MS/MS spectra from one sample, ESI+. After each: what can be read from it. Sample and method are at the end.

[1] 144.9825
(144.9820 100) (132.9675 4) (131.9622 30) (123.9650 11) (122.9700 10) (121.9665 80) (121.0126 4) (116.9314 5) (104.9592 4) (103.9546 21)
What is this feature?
Best ion formula, uncertain: C5H2N2NaS+. The call may need more than this one scan. Much of the strong signal is not assigned to this ion. RT 4.7 min.

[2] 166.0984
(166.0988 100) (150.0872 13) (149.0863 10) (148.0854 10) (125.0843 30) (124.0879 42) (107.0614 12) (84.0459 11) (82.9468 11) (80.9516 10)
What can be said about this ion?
Losses from the precursor: C2H2O to 124.0879. Low-mass fragments fit 84.0459 C4H6NO+. Possible markers: 84.0459 (glutamate or glutamine fragment). RT 4.2 min.

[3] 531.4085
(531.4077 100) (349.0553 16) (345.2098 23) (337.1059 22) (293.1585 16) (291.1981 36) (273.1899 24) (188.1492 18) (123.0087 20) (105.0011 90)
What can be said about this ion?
Peaks explained: 345.2098 C18H33O4S+, 273.1899 C15H29O2S+, 105.0011 C3H5O2S+. [M+H]+ of C30H58O5S; a weak lead is CCCCCCCCCCCCOC(=O)CCSCCC(=O)OCCCCCCC(O)CCCCC or something close to it. RT 3.2 min.

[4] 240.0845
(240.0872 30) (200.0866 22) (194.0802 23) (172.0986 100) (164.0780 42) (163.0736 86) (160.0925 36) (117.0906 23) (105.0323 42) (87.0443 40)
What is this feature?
Losses from the precursor: CH2O2 to 194.0802. Low-mass fragments fit 87.0443 C4H7O2+. RT 4.4 min.

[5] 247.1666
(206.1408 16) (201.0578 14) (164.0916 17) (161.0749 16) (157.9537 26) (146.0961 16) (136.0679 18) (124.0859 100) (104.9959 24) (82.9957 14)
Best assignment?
The ion at 124.0859 would be the monomer if this is a proton-bound dimer. RT 3.8 min.

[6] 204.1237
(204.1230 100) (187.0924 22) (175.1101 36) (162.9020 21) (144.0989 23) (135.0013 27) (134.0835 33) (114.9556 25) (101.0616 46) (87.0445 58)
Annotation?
Best ion formula, uncertain: C9H18NO4+. RT 5.1 min.

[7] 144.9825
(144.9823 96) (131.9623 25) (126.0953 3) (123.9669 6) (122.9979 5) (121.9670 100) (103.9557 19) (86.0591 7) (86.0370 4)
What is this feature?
Best ion formula, uncertain: C5H2N2NaS+. The call may need more than this one scan. Much of the strong signal is not assigned to this ion. RT 4.2 min.

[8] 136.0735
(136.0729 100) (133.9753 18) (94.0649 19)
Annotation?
Best ion formula, uncertain: C6H11NNaO+. Another ion of the same compound would help confirm this. Confidence 0.85. RT 3.6 min.

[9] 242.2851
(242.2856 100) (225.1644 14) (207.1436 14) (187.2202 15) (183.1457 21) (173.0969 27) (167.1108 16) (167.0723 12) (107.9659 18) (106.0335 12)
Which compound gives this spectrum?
Best ion formula, uncertain: C16H36N+. RT 3.2 min.

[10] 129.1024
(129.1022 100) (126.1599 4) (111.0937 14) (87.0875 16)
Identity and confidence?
Ion C6H13N2O+, likely [M+H]+ of C6H12N2O; structure open. RT 4.7 min.

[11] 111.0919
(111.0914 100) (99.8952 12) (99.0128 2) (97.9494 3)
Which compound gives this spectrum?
Best ion formula, uncertain: C6H11N2+. RT 4.9 min.

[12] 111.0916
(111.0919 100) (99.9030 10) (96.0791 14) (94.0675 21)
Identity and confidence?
Best ion formula, uncertain: C6H11N2+. RT 3.6 min.

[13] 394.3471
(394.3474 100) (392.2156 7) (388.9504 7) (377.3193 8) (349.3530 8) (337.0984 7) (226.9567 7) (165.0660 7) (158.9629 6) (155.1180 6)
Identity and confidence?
Best ion formula, uncertain: C28H44N+. RT 3.1 min.

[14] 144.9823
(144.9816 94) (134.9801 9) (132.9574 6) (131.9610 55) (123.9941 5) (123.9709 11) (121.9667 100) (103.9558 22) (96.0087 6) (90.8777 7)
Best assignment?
Likely iron adduct ion: FeC3H7NO2+. Confidence 0.95. RT 5.3 min.

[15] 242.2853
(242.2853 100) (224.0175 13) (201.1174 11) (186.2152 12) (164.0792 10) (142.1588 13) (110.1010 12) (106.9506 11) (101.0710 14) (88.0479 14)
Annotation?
Best ion formula, uncertain: C16H36N+. A better scan would help confirm this. RT 4.9 min.

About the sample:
Species: Homo sapiens
MS platform: maXis (Bruker Daltonics maXis series)
Preparation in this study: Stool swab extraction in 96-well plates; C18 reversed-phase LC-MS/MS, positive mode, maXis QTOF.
Run details: material: human stool
Project: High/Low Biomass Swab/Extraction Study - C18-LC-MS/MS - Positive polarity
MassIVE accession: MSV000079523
